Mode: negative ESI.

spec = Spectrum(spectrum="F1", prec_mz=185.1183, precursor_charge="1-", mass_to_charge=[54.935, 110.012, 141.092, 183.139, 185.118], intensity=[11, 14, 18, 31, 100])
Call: Tentative composition C10H17O3-. The spectrum may be mixed. Retention 1.4 min. Energy setting: 24.

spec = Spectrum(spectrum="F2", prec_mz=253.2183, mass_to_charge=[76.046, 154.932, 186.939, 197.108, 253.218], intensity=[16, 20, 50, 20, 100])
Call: Tentative composition C16H29O2-. This scan alone may not settle the call. Retention 1.4 min. Energy setting: 24.

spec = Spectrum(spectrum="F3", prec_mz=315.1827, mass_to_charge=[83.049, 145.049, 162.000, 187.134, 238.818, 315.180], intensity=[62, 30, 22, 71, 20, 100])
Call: Tentative composition C16H27O6-. This scan alone may not settle the call. Retention 1.4 min. Energy setting: 24.

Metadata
Organism: Homo sapiens
MS platform: Thermo Q Exactive Orbitrap
Material: cultured cells
Genotype: IFITM3 overexpression
Strain: K562
This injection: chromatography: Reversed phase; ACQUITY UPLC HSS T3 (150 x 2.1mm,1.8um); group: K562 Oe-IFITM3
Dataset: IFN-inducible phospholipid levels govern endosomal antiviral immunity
